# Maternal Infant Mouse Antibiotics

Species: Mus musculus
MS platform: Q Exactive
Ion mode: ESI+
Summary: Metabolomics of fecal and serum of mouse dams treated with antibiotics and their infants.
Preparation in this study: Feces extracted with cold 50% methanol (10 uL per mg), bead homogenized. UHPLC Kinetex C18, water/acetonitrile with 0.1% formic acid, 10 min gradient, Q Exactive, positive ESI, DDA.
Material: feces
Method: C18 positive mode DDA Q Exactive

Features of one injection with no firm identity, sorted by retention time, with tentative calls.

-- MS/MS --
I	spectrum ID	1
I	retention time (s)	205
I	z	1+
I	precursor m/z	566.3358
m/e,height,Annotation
81.0701,4326,C6H9+
85.0650,3181,C5H9O+
93.0701,2881,C7H9+
95.0857,2998,C7H11+
107.0858,4016,C8H11+
109.1014,2808,C8H13+
143.1069,2712,C8H15O2+
253.1955,2839,C19H25+
259.1082,10000,
261.1240,6167,
379.3006,2712,
397.3107,7061,
415.3216,7925,
433.3324,5117,
-> Ion formula probably C27H52NO9S+. Class: Steroids and steroid derivatives.

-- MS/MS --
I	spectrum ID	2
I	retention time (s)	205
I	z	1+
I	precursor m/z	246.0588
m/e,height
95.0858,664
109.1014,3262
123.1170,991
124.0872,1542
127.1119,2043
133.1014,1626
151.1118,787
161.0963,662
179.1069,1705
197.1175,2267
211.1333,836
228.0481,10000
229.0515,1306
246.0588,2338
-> Precursor loses H2O to 228.0481.

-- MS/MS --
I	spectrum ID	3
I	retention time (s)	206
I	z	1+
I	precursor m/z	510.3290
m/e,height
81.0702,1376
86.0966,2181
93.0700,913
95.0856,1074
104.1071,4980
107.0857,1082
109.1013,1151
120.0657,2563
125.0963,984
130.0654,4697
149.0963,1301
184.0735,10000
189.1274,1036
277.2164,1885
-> By mass alone: 149.0963 C10H13O+, 130.0654 C9H8N+, 125.0963 C8H13O+, 120.0657 C4H10NO3+, 109.1013 C8H13+, 107.0857 C8H11+, 104.1071 C5H14NO+, 95.0856 C7H11+, 93.0700 C7H9+, 86.0966 C5H12N+, 81.0702 C6H9+.

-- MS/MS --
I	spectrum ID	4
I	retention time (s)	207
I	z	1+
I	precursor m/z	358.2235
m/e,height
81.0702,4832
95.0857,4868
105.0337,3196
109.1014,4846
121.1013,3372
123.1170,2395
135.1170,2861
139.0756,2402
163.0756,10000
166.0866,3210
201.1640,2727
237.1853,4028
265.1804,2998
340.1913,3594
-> Ranked ion formulas (unconfirmed): C18H32NO6+ (score 0.90, explains 91%). Top candidate: [M+H]+ of C18H31NO6. Under C18H32NO6+: fragment formulas: 265.1804 C16H25O3+, 237.1853 C15H25O2+, 201.1640 C15H21+, 166.0866 C9H12NO2+, 163.0756 C10H11O2+, 139.0756 C8H11O2+, 123.1170 C9H15+, 109.1014 C8H13+, 105.0337 C7H5O+, 95.0857 C7H11+, 81.0702 C6H9+.

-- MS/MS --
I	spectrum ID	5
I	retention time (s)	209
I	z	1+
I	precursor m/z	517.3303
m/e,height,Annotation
81.0702,3279,C6H9+
84.0810,3142,C5H10N+
95.0856,2426,C7H11+
107.0856,2734,C8H11+
119.0857,2277,C9H11+
121.1014,2659,
126.0222,10000,C2H8NO3S+
129.1023,3508,C6H13N2O+
130.0502,2979,C5H8NO3+
130.0866,2791,C6H12NO2+
145.1015,2793,C11H13+
147.1178,3286,C11H15+
161.1329,2371,C12H17+
167.0705,2927,C9H11O3+
-> Ion formula probably C26H49N2O6S+. Class: Steroids and steroid derivatives.
Candidates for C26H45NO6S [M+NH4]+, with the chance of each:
  10% Taurodeoxycholic acid, CC(CCC(=O)NCCS(=O)(=O)O)C1CCC2C3CCC4CC(O)CCC4(C)C3CC(O)C12C
  4% CC(CCC(=O)NCCS(=O)(=O)O)C1CCC2C3C(O)CC4CCCCC4(C)C3CC(O)C12C
  86% something else

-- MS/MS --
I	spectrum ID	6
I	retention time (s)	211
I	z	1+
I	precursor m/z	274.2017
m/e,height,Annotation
81.0702,3572,C6H9+
93.0700,3186,C7H9+
95.0856,4048,C7H11+
105.0701,3574,C8H9+
107.0857,2837,C8H11+
109.1013,2129,C8H13+
119.0859,3596,C9H11+
121.1010,2148,
123.0806,2388,C8H11O+
133.1014,4568,
135.1169,2820,
144.0446,10000,
145.1014,3093,C11H13+
147.1170,3916,C11H15+
-> Likely formula C14H24O4 ([M+NH4]+, ion C14H28NO4+).

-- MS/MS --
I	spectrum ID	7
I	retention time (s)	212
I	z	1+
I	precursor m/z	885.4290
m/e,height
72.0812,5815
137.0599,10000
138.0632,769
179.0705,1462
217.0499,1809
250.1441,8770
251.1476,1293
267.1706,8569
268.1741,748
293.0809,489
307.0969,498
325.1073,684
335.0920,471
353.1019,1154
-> By mass alone: 137.0599 C8H9O2+, 72.0812 C4H10N+.

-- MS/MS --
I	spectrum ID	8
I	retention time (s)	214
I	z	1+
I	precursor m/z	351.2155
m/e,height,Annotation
67.0546,1013,C5H7+
81.0701,2491,C6H9+
93.0699,803,C7H9+
95.0857,2249,C7H11+
107.0857,1106,C8H11+
109.0648,806,C7H9O+
109.1014,2202,C8H13+
119.0856,838,C9H11+
121.1015,1147,
123.1171,1124,C9H15+
133.1014,864,
135.1170,753,
279.2321,1257,
351.2146,10000,C18H32NaO5+ (precursor)
-> Ion formula probably C18H32NaO5+.

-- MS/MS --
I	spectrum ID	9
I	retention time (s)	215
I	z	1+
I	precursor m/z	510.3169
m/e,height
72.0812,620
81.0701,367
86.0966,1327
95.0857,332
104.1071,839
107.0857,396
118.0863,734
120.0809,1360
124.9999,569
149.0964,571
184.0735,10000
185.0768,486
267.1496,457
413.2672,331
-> By mass alone: 149.0964 C10H13O+, 120.0809 C8H10N+, 118.0863 C5H12NO2+, 104.1071 C5H14NO+, 86.0966 C5H12N+, 72.0812 C4H10N+.

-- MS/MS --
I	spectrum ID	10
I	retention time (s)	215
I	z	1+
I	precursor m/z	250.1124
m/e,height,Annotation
69.0703,1344,C5H9+
86.0966,1289,C5H12N+
91.0543,525,C7H7+
132.1022,585,
134.0462,305,
182.0497,10000,C6H8N5S+ (loss of C5H8)
183.0536,616,
184.0455,204,
194.0497,1752,C7H8N5S+ (loss of C4H8)
250.1124,5864,C11H16N5S+ (precursor)
-> Tentatively N-(3-methylbut-2-enyl)-2-methylsulfanyl-7H-purin-6-amine, CSc1nc(NCC=C(C)C)c2[nH]cnc2n1 (C11H15N5S, [M+H]+).
Candidates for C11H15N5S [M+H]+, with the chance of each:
  60% N-(3-methylbut-2-enyl)-2-methylsulfanyl-7H-purin-6-amine, CSc1nc(NCC=C(C)C)c2[nH]cnc2n1
  40% something else

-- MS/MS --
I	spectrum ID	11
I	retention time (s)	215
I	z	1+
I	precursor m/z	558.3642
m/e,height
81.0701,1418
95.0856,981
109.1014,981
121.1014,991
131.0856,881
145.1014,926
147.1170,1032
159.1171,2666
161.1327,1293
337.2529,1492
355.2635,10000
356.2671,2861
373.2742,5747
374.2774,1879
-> Likely formula C29H48O9 ([M+NH4]+, ion C29H52NO9+). Much of the strong signal is not assigned to this ion.

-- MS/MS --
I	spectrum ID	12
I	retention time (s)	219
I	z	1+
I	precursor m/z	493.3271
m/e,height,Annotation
81.0701,2876,C6H9+
84.0810,2920,C5H10N+
93.0701,2292,C7H9+
95.0856,3047,C7H11+
97.1015,2262,C7H13+
107.0857,3188,C8H11+
109.1015,3120,C8H13+
125.0963,2356,C8H13O+
126.0221,2411,
130.0864,2295,C6H12NO2+
136.0759,4802,C8H10NO+
149.0964,4270,C10H13O+
165.0550,5537,C9H9O3+
182.0814,10000,C9H12NO3+
-> Ion formula probably C27H45N2O6+.

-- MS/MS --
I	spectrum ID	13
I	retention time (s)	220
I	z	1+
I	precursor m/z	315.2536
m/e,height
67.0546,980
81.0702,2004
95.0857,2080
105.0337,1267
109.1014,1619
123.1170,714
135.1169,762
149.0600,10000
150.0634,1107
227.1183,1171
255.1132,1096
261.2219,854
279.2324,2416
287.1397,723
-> Likely formula C18H34O4 ([M+H]+, ion C18H35O4+).

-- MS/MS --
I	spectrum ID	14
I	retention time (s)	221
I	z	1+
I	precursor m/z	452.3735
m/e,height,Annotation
67.0547,2487,C5H7+
81.0701,5801,C6H9+
93.0700,1985,C7H9+
95.0856,5137,C7H11+
107.0493,7173,C7H7O+
107.0857,2383,C8H11+
109.1014,5039,C8H13+
145.1014,3159,C11H13+
159.1171,2732,C12H15+
175.1191,7285,
303.0502,10000,
381.3157,9854,C27H41O+ (loss of H9NO3)
382.3192,3076,
399.3264,4556,C27H43O2+ (loss of 2 H2O + NH3)
-> The ion is C27H50NO4+. Class: Steroids and steroid derivatives.

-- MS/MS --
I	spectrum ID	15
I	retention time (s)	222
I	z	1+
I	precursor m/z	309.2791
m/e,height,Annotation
67.0547,3901,C5H7+
71.0860,3982,C5H11+
81.0702,10000,C6H9+
83.0858,5044,C6H11+
93.0700,7329,C7H9+
95.0857,8643,C7H11+
99.0807,3606,C6H11O+
107.0857,5327,C8H11+
109.1014,7441,C8H13+
111.0807,3464,C7H11O+
121.1014,4314,
144.0809,6060,
153.0551,6152,
177.0549,7900,
-> Likely formula C20H36O2 ([M+H]+, ion C20H37O2+).

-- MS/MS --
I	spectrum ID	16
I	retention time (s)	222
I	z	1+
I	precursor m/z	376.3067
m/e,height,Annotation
67.0547,2198,C5H7+
70.0656,10000,
79.0545,1084,C6H7+
81.0702,2966,C6H9+
87.0919,4578,
88.0759,1085,
93.0700,1161,C7H9+
95.0857,2164,C7H11+
99.0806,1074,C6H11O+
107.0857,1213,C8H11+
109.1013,1370,C8H13+
121.1014,1299,
330.2432,1661,
359.2701,2864,
-> Ion formula probably C20H42NO5+.

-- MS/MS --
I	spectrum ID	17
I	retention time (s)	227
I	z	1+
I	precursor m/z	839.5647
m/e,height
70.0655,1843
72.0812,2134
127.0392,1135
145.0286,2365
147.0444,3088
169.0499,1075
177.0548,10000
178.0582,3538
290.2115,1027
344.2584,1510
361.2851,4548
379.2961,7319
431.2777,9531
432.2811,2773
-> By mass alone: 169.0499 C8H9O4+, 127.0392 C6H7O3+, 72.0812 C4H10N+, 70.0655 C4H8N+.

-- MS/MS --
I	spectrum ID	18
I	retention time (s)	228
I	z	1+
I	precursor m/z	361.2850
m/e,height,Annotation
67.0547,3027,C5H7+
72.0812,10000,C4H10N+
81.0701,4211,C6H9+
93.0700,2245,C7H9+
121.1013,3049,
147.0807,1854,C10H11O+
163.0755,2571,C10H11O2+
245.1904,1879,C17H25O+
273.1852,2546,C18H25O2+ (loss of C4H12N2)
290.2118,1853,C18H28NO2+ (loss of C4H9N)
291.1960,3003,
309.2063,5103,
344.2589,6055,C22H34NO2+ (loss of NH3)
361.2853,8921,C22H37N2O2+ (precursor)
-> Likely formula C22H36N2O2 ([M+H]+, ion C22H37N2O2+).

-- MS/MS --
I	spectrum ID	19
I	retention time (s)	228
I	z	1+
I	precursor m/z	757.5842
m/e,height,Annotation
70.0655,881,C4H8N+
72.0812,3301,C4H10N+
81.0701,582,C6H9+
177.0547,914,C10H9O3+
245.1903,525,C17H25O+
290.2119,556,C18H28NO2+
344.2588,2462,C22H34NO2+
345.2624,551,
348.2149,1969,
349.2185,657,
361.2852,6646,C22H37N2O2+
362.2886,1174,
379.2961,10000,C22H39N2O3+
380.2990,2162,
-> Ion formula probably C44H77N4O6+.

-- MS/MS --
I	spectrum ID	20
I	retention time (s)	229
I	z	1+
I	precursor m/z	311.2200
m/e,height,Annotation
67.0547,512,C5H7+
69.0702,451,C5H9+
79.0545,466,C6H7+
81.0701,1037,C6H9+
93.0701,486,C7H9+
95.0857,839,C7H11+
107.0855,646,C8H11+
109.1014,672,C8H13+
121.1014,510,
125.0963,477,C8H13O+
133.1014,525,
135.1171,670,
275.2012,574,
311.2196,10000,C16H32NaO4+ (precursor)
-> Ion formula probably C16H32NaO4+. Another ion of the same compound would help confirm this.

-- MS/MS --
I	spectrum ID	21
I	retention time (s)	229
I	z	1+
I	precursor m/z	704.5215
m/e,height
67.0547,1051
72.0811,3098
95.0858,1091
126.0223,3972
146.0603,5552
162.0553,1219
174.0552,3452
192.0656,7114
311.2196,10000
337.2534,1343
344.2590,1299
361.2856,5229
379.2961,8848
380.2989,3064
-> By mass alone: 95.0858 C7H11+, 72.0811 C4H10N+, 67.0547 C5H7+.

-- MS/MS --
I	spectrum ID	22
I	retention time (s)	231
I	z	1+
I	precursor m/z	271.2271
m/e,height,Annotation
55.0548,4485,C4H7+
67.0547,5210,C5H7+
69.0703,7773,C5H9+
81.0702,10000,C6H9+
83.0858,6304,C6H11+
95.0857,8369,C7H11+
97.1014,6328,C7H13+
107.0857,5542,C8H11+
109.1013,5483,C8H13+
119.0859,5269,C9H11+
121.1013,6216,
135.1170,6206,
149.1327,4436,C11H17+
254.2482,8818,
-> Likely formula C16H30O3 ([M+H]+, ion C16H31O3+).

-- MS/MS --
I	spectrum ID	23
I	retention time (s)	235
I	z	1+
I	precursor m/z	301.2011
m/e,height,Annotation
67.0546,2256,C5H7+
69.0703,2529,C5H9+
81.0701,6235,C6H9+
83.0858,2339,C6H11+
95.0857,5439,C7H11+
109.1013,4260,C8H13+
121.1013,3132,
135.1171,2610,
180.1022,2379,
201.1640,4231,C15H21+
219.1746,2773,C15H23O+ (loss of CH6O4)
237.1857,2598,C15H25O2+ (loss of CH2O2 + H2O)
252.2327,4084,
284.2589,10000,
-> Likely formula C16H28O5 ([M+H]+, ion C16H29O5+).

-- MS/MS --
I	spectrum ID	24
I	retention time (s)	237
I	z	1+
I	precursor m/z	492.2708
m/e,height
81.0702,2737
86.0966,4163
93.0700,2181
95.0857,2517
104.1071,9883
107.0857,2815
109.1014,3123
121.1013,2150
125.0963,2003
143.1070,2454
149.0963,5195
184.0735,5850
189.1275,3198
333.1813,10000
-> By mass alone: 149.0963 C10H13O+, 143.1070 C8H15O2+, 125.0963 C8H13O+, 109.1014 C8H13+, 107.0857 C8H11+, 104.1071 C5H14NO+, 95.0857 C7H11+, 93.0700 C7H9+, 86.0966 C5H12N+, 81.0702 C6H9+. Ranked ion formulas (unconfirmed): C25H38N3O7+ (score 0.50, explains 100%).

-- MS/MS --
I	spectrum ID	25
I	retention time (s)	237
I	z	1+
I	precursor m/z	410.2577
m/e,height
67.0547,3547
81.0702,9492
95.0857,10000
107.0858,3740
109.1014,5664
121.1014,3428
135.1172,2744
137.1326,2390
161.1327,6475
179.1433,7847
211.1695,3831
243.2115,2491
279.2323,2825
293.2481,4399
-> By mass alone: 161.1327 C12H17+, 137.1326 C10H17+, 109.1014 C8H13+, 107.0858 C8H11+, 95.0857 C7H11+, 81.0702 C6H9+, 67.0547 C5H7+. Ranked ion formulas (unconfirmed): C19H40NO6S+ (score 0.41, explains 95%).

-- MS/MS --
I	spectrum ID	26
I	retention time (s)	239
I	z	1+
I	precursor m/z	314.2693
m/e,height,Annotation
67.0547,3994,C5H7+
69.0703,1569,C5H9+
81.0701,6182,C6H9+
93.0700,1835,C7H9+
95.0856,6719,C7H11+
107.0856,1685,C8H11+
109.1013,4670,C8H13+
121.1013,3274,
123.1170,1981,C9H15+
135.1170,2238,
147.1170,1437,C11H15+
149.0600,10000,
261.2216,2690,C18H29O+ (loss of 2 H2O + NH3)
279.2322,5781,C18H31O2+ (loss of H2O + NH3)
-> Likely formula C18H32O3 ([M+NH4]+, ion C18H36NO3+).

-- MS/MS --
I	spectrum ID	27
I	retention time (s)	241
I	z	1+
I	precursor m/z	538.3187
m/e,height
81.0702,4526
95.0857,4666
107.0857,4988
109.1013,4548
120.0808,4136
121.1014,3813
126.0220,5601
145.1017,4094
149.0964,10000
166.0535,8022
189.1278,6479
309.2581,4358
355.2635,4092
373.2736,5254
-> By mass alone: 149.0964 C10H13O+, 145.1017 C11H13+, 120.0808 C8H10N+, 109.1013 C8H13+, 107.0857 C8H11+, 95.0857 C7H11+, 81.0702 C6H9+. Ranked ion formulas (unconfirmed): C29H48NO6S+ (score 0.31, explains 100%). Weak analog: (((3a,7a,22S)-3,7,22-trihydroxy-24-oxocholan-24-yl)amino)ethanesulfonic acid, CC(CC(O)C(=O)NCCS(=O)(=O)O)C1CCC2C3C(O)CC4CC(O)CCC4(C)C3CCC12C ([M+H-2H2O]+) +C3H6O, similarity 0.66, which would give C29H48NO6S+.

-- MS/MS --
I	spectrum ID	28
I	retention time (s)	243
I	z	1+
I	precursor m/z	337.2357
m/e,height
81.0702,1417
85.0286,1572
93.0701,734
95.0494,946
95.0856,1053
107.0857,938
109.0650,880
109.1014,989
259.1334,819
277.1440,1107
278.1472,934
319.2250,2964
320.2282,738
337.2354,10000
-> Precursor loses H2O to 319.2250. By mass alone: 109.1014 C8H13+, 109.0650 C7H9O+, 107.0857 C8H11+, 95.0856 C7H11+, 95.0494 C6H7O+, 93.0701 C7H9+, 85.0286 C4H5O2+, 81.0702 C6H9+.

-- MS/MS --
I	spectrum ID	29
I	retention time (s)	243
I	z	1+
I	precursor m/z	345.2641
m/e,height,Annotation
67.0547,4910,C5H7+
71.0496,3135,C4H7O+
79.0545,2812,C6H7+
81.0702,7285,C6H9+
93.0700,5264,C7H9+
95.0857,6084,C7H11+
99.0806,2981,C6H11O+
107.0857,4385,C8H11+
109.1014,4104,C8H13+
121.1013,10000,
135.1170,7295,
139.1120,2651,C9H15O+
149.1328,2830,C11H17+
277.2166,4958,C18H29O2+ (loss of CH8O3)
-> A weak lead: FA 18:1;O3 methyl ester, C19H36O5, [M+H]+.
